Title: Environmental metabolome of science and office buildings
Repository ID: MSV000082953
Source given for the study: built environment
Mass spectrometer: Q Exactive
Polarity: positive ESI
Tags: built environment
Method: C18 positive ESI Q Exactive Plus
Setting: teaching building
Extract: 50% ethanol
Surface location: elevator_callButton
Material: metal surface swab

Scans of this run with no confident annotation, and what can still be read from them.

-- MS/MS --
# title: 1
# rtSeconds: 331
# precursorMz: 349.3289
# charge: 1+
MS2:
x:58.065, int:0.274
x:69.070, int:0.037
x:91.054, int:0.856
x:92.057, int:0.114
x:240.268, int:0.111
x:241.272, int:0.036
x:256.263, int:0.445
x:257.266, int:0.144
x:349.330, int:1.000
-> Ion C23H42NO+, likely [M]+ of C23H42NO; structure open. The selected precursor is its M+1 isotope peak.

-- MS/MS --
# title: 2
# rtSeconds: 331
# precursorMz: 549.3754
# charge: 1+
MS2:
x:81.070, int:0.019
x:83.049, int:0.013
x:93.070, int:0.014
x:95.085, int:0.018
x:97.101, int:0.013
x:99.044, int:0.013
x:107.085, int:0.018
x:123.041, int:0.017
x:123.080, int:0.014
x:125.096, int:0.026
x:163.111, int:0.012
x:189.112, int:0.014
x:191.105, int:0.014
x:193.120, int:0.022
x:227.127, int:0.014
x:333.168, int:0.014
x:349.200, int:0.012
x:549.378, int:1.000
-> Tentative composition C30H54NaO7+.
Peak assignments: 81.070 C6H9+; 83.049 C5H7O+; 93.070 C7H9+; 95.085 C7H11+; 97.101 C7H13+; 99.044 C5H7O2+; 107.085 C8H11+; 123.041 C5H8NaO2+; 123.080 C8H11O+; 125.096 C8H13O+; 163.111 C11H15O+; 189.112 C9H17O4+; 191.105 C10H16NaO2+; 193.120 C10H18NaO2+; 227.127 C12H19O4+; 333.168 C17H26NaO5+; 549.378 C30H54NaO7+ (precursor)

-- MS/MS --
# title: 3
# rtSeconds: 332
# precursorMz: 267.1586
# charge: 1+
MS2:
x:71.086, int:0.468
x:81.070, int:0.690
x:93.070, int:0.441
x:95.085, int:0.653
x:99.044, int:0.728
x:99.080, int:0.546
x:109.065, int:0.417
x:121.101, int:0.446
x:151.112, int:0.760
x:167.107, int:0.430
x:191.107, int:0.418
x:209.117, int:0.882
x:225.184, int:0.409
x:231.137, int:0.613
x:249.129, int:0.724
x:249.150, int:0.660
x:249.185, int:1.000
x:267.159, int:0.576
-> Composition C15H23O4+; not identified further.
Peak assignments: 71.086 C5H11+; 81.070 C6H9+; 93.070 C7H9+; 95.085 C7H11+; 99.044 C5H7O2+; 99.080 C6H11O+; 109.065 C7H9O+; 121.101 C9H13+; 151.112 C10H15O+; 167.107 C10H15O2+; 191.107 C12H15O2+ loss of C3H8O2; 209.117 C12H17O3+ loss of C3H6O; 231.137 C15H19O2+ loss of 2 H2O; 267.159 C15H23O4+ (precursor)

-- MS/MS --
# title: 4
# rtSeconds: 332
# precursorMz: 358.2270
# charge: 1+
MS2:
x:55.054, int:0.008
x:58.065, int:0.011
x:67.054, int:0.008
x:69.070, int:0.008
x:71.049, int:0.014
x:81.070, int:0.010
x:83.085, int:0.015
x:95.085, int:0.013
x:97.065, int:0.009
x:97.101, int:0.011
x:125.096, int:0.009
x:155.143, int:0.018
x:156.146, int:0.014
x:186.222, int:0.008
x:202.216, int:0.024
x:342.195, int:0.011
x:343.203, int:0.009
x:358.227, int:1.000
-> Fragments with one fitting formula: 155.143 C10H19O+, 125.096 C8H13O+, 97.101 C7H13+, 97.065 C6H9O+, 95.085 C7H11+, 83.085 C6H11+, 81.070 C6H9+, 71.049 C4H7O+, 69.070 C5H9+, 67.054 C5H7+, 58.065 C3H8N+, 55.054 C4H7+. Formula: undetermined. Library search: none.

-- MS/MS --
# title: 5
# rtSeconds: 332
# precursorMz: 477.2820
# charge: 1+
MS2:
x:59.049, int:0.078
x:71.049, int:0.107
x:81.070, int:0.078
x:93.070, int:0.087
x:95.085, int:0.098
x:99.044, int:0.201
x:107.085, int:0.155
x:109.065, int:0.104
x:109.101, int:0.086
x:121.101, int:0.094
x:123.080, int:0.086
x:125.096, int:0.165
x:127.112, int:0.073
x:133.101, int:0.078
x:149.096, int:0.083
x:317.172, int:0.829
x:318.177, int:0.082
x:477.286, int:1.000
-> Fragments with one fitting formula: 149.096 C10H13O+, 133.101 C10H13+, 127.112 C8H15O+, 125.096 C8H13O+, 123.080 C8H11O+, 121.101 C9H13+, 109.101 C8H13+, 109.065 C7H9O+, 107.085 C8H11+, 99.044 C5H7O2+, 95.085 C7H11+, 93.070 C7H9+, 81.070 C6H9+, 71.049 C4H7O+, 59.049 C3H7O+. Ranked ion formulas (unconfirmed): C25H42NaO7+ (score 0.15, explains 96%). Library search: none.

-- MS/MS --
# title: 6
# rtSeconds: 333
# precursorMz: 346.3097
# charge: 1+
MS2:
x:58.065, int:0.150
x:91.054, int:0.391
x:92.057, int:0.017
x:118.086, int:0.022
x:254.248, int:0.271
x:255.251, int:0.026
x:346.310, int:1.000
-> [M]+ of C23H40NO; a weak lead is CC(=O)CCCCCCCCCCCC[N+](C)(C)Cc1ccccc1 or something close to it. Likely class: Benzene and substituted derivatives.
Ranked candidates for C23H40NO [M]+: CC(=O)CCCCCCCCCCCC[N+](C)(C)Cc1ccccc1, p=62%; other, p=38%
Peak assignments: 58.065 C3H8N+; 91.054 C7H7+; 254.248 C16H32NO+ loss of C7H8; 346.310 C23H40NO+ (precursor)

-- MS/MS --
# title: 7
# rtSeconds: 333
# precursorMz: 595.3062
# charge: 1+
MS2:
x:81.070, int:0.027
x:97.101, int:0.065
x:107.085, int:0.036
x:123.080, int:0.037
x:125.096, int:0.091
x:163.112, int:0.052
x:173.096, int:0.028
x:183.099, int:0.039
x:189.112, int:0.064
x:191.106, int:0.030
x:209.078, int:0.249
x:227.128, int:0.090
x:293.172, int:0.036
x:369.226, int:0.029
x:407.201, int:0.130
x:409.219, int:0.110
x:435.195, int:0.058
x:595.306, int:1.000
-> Fragments with one fitting formula: 163.112 C11H15O+, 125.096 C8H13O+, 123.080 C8H11O+, 107.085 C8H11+, 97.101 C7H13+, 81.070 C6H9+. Formula: undetermined. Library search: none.

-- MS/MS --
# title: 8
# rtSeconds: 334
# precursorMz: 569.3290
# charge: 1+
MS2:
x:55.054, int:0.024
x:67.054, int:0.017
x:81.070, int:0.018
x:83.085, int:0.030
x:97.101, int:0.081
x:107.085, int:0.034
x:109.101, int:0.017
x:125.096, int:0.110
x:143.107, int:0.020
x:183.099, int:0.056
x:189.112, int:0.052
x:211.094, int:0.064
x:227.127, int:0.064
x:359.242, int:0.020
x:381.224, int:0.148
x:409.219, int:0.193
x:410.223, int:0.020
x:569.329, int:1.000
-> Tentative composition C28H50NaO10+.
Peak assignments: 55.054 C4H7+; 67.054 C5H7+; 81.070 C6H9+; 83.085 C6H11+; 97.101 C7H13+; 107.085 C8H11+; 109.101 C8H13+; 125.096 C8H13O+; 143.107 C8H15O2+; 183.099 C8H16NaO3+; 189.112 C9H17O4+; 211.094 C9H16NaO4+; 227.127 C12H19O4+; 359.242 C19H35O6+; 381.224 C19H34NaO6+; 409.219 C20H34NaO7+; 569.329 C28H50NaO10+ (precursor)
